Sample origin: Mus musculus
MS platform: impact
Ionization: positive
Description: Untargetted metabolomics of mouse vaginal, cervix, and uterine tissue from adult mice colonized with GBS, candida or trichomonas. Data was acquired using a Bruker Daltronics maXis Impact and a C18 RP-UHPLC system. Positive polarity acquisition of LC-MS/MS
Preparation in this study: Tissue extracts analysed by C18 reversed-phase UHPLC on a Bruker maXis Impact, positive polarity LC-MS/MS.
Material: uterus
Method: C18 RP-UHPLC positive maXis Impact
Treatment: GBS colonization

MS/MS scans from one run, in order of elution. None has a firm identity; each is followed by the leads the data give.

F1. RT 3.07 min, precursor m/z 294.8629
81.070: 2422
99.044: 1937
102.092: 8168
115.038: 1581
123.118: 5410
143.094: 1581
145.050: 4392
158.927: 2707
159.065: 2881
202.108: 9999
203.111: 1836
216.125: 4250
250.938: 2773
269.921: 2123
Unassigned.

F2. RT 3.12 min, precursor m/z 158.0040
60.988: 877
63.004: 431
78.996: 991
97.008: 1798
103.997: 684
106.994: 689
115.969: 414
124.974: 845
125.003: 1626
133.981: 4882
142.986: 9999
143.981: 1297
Reads as inorganic or metal-containing ion.

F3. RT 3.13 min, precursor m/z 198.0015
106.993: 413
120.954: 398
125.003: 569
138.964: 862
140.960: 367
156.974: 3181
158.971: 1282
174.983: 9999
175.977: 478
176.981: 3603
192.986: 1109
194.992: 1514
Reads as inorganic or metal-containing ion.

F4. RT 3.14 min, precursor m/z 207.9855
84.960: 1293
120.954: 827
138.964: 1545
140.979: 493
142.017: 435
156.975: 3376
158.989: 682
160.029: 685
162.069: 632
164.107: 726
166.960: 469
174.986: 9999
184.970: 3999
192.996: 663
Reads as inorganic or metal-containing ion.

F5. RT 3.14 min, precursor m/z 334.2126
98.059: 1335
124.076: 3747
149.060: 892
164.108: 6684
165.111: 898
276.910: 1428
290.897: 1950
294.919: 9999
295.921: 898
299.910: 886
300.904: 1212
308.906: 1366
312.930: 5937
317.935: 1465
Composition C18H28N3O3+; not identified further. A better scan would help confirm this. Some main peaks are unassigned, so the spectrum may be mixed.

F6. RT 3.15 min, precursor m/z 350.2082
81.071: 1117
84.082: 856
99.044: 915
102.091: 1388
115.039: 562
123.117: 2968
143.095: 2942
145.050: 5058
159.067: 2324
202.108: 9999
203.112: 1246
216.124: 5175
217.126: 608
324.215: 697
Likely formula C18H27N3O4 ([M+H]+, ion C18H28N3O4+). A better scan would help confirm this.
Chance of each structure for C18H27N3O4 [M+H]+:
- Leu-Ala-Phe, CC(C)CC(N)C(=O)NC(C)C(=O)NC(Cc1ccccc1)C(=O)O: 0.06
- Phe-Ala-Ile, CCC(C)C(NC(=O)C(C)NC(=O)C(N)Cc1ccccc1)C(=O)O: 0.06
- Phe-Ile-Ala, CCC(C)C(NC(=O)C(N)Cc1ccccc1)C(=O)NC(C)C(=O)O: 0.04
- Ala-Phe-Leu, CC(C)CC(NC(=O)C(Cc1ccccc1)NC(=O)C(C)N)C(=O)O: 0.04
- Phe-Leu-Ala, CC(C)CC(NC(=O)C(N)Cc1ccccc1)C(=O)NC(C)C(=O)O: 0.04
- other: 0.76
Peaks:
- m/z 216.124 C10H18NO4+ (C8H10N2 lost)
- m/z 202.108 C9H16NO4+ (C9H12N2 lost)
- m/z 145.050 C6H9O4+
- m/z 123.117 C9H15+
- m/z 115.039 C5H7O3+
- m/z 102.091 C5H12NO+
- m/z 99.044 C5H7O2+
- m/z 84.082 C5H10N+
- m/z 81.071 C6H9+

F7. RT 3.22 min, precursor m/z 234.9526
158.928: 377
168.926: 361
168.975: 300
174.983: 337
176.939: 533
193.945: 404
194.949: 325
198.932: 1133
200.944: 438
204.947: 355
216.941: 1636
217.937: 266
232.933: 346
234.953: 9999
Reads as inorganic or metal-containing ion.

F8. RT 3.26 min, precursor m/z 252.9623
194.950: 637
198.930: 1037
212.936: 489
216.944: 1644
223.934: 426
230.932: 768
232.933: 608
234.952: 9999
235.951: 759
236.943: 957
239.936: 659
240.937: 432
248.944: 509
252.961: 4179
Reads as inorganic or metal-containing ion.

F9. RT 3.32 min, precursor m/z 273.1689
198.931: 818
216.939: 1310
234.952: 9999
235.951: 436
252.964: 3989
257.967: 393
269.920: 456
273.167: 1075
Reads as inorganic or metal-containing ion.

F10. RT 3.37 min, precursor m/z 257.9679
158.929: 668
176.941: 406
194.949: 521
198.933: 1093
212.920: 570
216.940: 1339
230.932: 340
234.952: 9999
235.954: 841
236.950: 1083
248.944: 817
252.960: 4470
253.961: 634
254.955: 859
Reads as inorganic or metal-containing ion.

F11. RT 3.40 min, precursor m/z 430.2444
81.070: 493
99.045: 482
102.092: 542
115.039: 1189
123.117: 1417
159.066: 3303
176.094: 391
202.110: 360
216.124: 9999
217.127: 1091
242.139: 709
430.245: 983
[M+H]+ of C21H35NO8, probably COC(=O)CCC(=O)OCCN1C(C)(C)CC(OC(=O)CCC(=O)OC)CC1(C)C.
Chance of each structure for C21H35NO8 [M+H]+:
- COC(=O)CCC(=O)OCCN1C(C)(C)CC(OC(=O)CCC(=O)OC)CC1(C)C: 0.78
- other: 0.22
Peaks:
- m/z 430.245 C21H36NO8+ precursor
- m/z 242.139 C12H20NO4+ (C9H16O4 lost)
- m/z 216.124 C10H18NO4+
- m/z 159.066 C7H11O4+ from *CCOC(=O)CCC(=O)OC
- m/z 123.117 C9H15+
- m/z 115.039 C5H7O3+ from *C(=O)CCC(=O)OC
- m/z 102.092 C5H12NO+
- m/z 99.045 C5H7O2+
- m/z 81.070 C6H9+

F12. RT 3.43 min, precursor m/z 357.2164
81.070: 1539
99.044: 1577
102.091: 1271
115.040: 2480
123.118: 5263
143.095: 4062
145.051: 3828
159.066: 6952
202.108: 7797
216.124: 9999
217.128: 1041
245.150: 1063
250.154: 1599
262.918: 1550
Likely magnesium adduct ion: MgC17H34N2O2Cl+.

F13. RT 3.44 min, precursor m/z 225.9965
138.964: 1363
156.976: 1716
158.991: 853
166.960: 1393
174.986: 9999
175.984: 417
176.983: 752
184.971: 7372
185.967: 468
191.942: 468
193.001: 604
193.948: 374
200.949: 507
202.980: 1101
Reads as inorganic or metal-containing ion.

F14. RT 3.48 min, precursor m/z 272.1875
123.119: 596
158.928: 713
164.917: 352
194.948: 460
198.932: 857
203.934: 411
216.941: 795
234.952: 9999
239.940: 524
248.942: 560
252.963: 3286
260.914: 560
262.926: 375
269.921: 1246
Reads as inorganic or metal-containing ion.

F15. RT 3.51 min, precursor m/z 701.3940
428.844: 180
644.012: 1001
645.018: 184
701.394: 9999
Composition C30H62NaO16+; not identified further. Another ion of the same compound would help confirm this.

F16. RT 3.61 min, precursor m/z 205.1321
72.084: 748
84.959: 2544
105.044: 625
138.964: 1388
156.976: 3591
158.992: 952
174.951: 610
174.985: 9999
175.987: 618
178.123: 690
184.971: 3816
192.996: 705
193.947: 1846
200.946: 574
Reads as inorganic or metal-containing ion.

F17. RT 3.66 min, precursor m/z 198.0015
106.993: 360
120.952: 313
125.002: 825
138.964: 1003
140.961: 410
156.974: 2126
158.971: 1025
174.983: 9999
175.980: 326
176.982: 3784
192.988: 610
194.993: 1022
Reads as inorganic or metal-containing ion.

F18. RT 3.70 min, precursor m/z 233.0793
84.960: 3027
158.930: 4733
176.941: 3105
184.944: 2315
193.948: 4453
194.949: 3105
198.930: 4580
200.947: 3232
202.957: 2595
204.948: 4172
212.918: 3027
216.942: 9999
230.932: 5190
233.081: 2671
Reads as inorganic or metal-containing ion.

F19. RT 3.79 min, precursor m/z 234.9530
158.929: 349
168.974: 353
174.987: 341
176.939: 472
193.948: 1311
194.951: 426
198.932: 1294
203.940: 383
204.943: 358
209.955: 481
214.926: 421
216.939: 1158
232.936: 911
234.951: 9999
Reads as inorganic or metal-containing ion. A better scan would help confirm this.

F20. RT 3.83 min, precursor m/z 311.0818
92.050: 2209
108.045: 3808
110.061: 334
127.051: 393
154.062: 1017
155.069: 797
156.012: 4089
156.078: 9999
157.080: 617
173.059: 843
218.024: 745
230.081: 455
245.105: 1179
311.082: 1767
[M+H]+ of C12H14N4O4S, probably Sulfadimethoxine, COc1cc(NS(=O)(=O)c2ccc(N)cc2)nc(OC)n1.
Chance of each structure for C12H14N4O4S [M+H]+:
- Sulfadimethoxine, COc1cc(NS(=O)(=O)c2ccc(N)cc2)nc(OC)n1: 0.79
- sulphamoprine, COc1cc(OC)nc(NS(=O)(=O)c2ccc(N)cc2)n1: 0.09
- Sulfadoxine, COc1ncnc(NS(=O)(=O)c2ccc(N)cc2)c1OC: 0.05
- other: 0.07
Peaks:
- m/z 311.082 C12H15N4O4S+ precursor
- m/z 245.105 C12H13N4O2+ (H2O2S lost)
- m/z 218.024 C6H8N3O4S+ from *S(=O)(=O)Nc1cc(OC)nc(OC)n1
- m/z 156.078 C6H10N3O2+ from *Nc1cc(OC)nc(OC)n1
- m/z 156.012 C6H6NO2S+ from *S(=O)(=O)c1ccc(N)cc1
- m/z 154.062 C6H8N3O2+ from *Nc1cc(OC)nc(OC)n1
- m/z 108.045 C6H6NO+
- m/z 92.050 C6H6N+ from *c1ccc(N)cc1

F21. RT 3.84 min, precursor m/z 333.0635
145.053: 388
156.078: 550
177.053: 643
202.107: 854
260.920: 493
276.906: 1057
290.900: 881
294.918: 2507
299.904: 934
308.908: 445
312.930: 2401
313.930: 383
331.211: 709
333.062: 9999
Composition C12H14N4NaO4S+; not identified further. Another ion of the same compound would help confirm this.

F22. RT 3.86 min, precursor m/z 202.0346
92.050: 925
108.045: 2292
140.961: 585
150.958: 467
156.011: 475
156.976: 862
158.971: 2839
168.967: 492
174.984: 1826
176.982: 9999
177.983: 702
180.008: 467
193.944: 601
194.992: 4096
Reads as inorganic or metal-containing ion.

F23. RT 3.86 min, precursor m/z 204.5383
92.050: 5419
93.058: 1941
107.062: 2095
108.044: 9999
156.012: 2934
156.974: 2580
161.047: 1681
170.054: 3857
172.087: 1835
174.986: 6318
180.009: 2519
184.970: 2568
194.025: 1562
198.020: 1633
No annotation.

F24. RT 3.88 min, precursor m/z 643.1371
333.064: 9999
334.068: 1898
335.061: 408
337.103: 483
Best ion formula, uncertain: C24H28N8NaO8S2+.

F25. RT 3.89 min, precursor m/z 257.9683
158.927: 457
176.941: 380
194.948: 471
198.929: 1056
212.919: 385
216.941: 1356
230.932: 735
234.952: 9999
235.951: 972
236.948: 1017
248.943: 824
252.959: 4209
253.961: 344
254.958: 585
Reads as inorganic or metal-containing ion.

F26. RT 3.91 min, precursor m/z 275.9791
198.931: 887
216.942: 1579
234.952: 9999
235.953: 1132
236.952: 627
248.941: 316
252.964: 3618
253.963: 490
Reads as inorganic or metal-containing ion.

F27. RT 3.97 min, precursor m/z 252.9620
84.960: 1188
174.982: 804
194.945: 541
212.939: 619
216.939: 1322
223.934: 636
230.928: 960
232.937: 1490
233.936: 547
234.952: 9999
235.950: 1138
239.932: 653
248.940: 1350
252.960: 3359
Reads as inorganic or metal-containing ion.

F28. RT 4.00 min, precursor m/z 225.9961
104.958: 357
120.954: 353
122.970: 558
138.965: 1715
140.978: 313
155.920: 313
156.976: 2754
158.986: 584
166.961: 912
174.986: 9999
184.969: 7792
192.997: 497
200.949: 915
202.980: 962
Reads as inorganic or metal-containing ion.

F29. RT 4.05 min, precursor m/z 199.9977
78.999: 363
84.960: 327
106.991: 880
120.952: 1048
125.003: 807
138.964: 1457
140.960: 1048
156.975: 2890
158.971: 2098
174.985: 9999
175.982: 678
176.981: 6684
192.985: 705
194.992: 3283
Reads as inorganic or metal-containing ion.
